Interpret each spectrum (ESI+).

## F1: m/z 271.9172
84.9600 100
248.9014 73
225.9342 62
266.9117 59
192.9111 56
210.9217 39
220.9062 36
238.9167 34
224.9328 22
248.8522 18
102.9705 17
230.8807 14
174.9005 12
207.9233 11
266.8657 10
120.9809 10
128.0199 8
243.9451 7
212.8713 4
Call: Reads as inorganic or metal-containing ion. Estimated probability 0.80. Retention time: 0.6 min.

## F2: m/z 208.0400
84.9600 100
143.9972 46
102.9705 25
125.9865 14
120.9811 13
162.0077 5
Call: Probably not a sample metabolite as such: calcium adduct ion, CaC7H10N3O2+. Estimated probability 0.80. Retention time: 0.6 min.

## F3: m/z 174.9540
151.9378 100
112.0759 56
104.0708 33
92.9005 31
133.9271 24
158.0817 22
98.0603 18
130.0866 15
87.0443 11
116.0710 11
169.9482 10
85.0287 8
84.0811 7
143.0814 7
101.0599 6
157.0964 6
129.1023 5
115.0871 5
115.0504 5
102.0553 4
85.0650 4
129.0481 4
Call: Reads as inorganic or metal-containing ion. This scan alone may not settle the call. Estimated probability 0.78. Retention time: 0.6 min.

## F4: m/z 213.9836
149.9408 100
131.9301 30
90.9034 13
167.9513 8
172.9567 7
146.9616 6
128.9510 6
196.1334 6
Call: Reads as inorganic or metal-containing ion. Estimated probability 0.80. Retention time: 0.7 min.

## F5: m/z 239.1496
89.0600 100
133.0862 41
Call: [M+H]+ of C10H22O6; best candidate, uncertain: pentaethylene glycol, OCCOCCOCCOCCOCCO. Estimated probability 0.69. Retention time: 0.7 min.
Candidates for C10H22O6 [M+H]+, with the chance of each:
69% pentaethylene glycol, OCCOCCOCCOCCOCCO
31% other
Peak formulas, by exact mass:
m/z 89.0600 C4H9O2+ loss of C6H14O4

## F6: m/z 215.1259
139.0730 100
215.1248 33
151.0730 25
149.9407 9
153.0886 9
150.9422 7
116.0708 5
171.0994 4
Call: C7H15N6O2+; most likely C7H14N6O2 as [M+H]+. No structure assigned. This scan alone may not settle the call. Estimated probability 0.93. Retention time: 0.7 min.
Candidates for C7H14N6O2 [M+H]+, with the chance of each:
30% 2-N,2-N-bis(methoxymethyl)-1,3,5-triazine-2,4,6-triamine, COCN(COC)c1nc(N)nc(N)n1
27% 2-N,4-N-bis(methoxymethyl)-1,3,5-triazine-2,4,6-triamine, COCNc1nc(N)nc(NCOC)n1
43% other

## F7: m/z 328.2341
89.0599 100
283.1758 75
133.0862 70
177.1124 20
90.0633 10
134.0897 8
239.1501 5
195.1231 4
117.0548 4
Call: [M+NH4]+ of C14H30O7; best candidate, uncertain: CCOCCOCCOCCOCCOCCOCCO. Likely class: Organooxygen compounds. Estimated probability 0.60. Retention time: 0.7 min.
Candidates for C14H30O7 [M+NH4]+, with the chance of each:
60% CCOCCOCCOCCOCCOCCOCCO
40% other
Peak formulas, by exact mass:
m/z 283.1758 C12H27O7+ loss of C2H7N
m/z 239.1501 C10H23O6+ loss of C4H11NO
m/z 195.1231 C8H19O5+ loss of C6H15NO2
m/z 177.1124 C8H17O4+ loss of C6H17NO3
m/z 117.0548 C5H9O3+
m/z 89.0599 C4H9O2+

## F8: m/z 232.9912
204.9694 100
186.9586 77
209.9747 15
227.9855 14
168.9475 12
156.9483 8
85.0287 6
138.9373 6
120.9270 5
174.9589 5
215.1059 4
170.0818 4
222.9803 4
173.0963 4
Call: Reads as inorganic or metal-containing ion. Estimated probability 0.80. Retention time: 0.7 min.

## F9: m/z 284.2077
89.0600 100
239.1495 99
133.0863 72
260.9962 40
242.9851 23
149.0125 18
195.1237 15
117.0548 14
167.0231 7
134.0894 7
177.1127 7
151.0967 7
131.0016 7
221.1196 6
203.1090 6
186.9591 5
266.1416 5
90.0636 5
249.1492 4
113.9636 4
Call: C12H30NO6+; most likely C12H26O6 as [M+NH4]+. No structure assigned. This scan alone may not settle the call. Estimated probability 0.82. Retention time: 0.7 min.
Candidates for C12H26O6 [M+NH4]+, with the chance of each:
33% 3,6,9,12,15-Pentaoxaheptadecan-1-ol, CCOCCOCCOCCOCCOCCO
67% other
Peak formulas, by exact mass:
m/z 239.1495 C10H23O6+ loss of C2H7N
m/z 195.1237 C8H19O5+ loss of C4H11NO
m/z 151.0967 C6H15O4+ loss of C6H15NO2
m/z 117.0548 C5H9O3+ loss of C7H21NO3
m/z 89.0600 C4H9O2+ loss of C8H21NO4

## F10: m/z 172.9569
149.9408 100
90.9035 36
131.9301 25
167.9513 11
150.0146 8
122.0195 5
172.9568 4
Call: Reads as inorganic or metal-containing ion. Estimated probability 0.80. Retention time: 0.7 min.

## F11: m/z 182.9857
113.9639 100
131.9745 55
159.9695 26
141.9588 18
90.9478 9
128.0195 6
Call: Probably not a sample metabolite as such: iron adduct ion, FeC5H7N2O2+. This scan alone may not settle the call. Estimated probability 0.92. Retention time: 0.7 min.

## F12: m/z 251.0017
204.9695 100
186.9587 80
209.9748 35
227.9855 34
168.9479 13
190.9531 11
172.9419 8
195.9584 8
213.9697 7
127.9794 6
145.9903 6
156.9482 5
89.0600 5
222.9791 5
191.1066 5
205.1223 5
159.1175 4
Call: Reads as inorganic or metal-containing ion. Estimated probability 0.80. Retention time: 0.8 min.

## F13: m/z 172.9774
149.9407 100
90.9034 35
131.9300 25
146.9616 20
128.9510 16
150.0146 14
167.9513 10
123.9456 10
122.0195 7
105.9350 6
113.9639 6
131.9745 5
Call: Reads as inorganic or metal-containing ion. Estimated probability 0.80. Retention time: 0.8 min.

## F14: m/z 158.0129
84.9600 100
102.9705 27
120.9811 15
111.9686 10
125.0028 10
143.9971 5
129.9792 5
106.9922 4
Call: Reads as inorganic or metal-containing ion. Estimated probability 0.80. Retention time: 0.8 min.

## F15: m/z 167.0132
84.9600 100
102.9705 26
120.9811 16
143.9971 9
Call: Reads as inorganic or metal-containing ion. Estimated probability 0.80. Retention time: 0.8 min.

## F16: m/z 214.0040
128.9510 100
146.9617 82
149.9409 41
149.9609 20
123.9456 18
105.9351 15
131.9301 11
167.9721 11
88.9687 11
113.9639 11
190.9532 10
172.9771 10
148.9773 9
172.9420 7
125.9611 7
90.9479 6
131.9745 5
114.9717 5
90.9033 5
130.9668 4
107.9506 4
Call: Reads as inorganic or metal-containing ion. Estimated probability 0.80. Retention time: 0.8 min.

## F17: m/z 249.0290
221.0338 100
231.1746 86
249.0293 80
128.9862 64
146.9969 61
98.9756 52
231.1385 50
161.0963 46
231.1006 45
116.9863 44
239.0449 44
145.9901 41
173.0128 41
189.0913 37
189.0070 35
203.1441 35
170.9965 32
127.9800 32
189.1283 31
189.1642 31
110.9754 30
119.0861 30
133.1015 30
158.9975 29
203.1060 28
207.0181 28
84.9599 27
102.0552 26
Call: Probably not a sample metabolite as such: iron adduct ion, FeC5H13N4O4+. This scan alone may not settle the call. Estimated probability 0.82. Retention time: 0.9 min.

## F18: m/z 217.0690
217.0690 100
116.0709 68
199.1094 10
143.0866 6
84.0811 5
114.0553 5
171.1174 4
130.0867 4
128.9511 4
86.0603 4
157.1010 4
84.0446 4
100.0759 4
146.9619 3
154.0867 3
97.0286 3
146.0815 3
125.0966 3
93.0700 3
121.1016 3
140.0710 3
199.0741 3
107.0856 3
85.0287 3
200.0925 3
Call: Best ion formula, uncertain: C7H14NaO6+. This scan alone may not settle the call. Retention time: 0.9 min.

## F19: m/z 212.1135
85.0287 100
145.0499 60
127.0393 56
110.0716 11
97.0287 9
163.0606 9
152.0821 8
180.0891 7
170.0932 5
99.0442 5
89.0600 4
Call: Tentatively Methyl beta-galactoside, COC1OC(CO)C(O)C(O)C1O or a related isomer (C7H14O6, [M+NH4]+). Estimated probability 0.56. Retention time: 0.9 min.
Candidates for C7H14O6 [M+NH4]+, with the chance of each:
13% Methyl beta-galactoside, COC1OC(CO)C(O)C(O)C1O
87% other
Peak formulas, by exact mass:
m/z 163.0606 C6H11O5+ loss of CH7NO
m/z 145.0499 C6H9O4+ loss of CH9NO2
m/z 127.0393 C6H7O3+ loss of CH11NO3
m/z 99.0442 C5H7O2+ loss of C2H11NO4
m/z 97.0287 C5H5O2+ loss of C2H13NO4
m/z 89.0600 C4H9O2+ loss of C3H9NO4
m/z 85.0287 C4H5O2+ loss of C3H13NO4

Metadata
Source given for the study: environmental samples
MS platform: Q Exactive
Preparation in this study: Water and aerosol filter extracts cleaned up by PPL solid-phase extraction, analysed by non-targeted LC-MS/MS on a Q Exactive.
Material: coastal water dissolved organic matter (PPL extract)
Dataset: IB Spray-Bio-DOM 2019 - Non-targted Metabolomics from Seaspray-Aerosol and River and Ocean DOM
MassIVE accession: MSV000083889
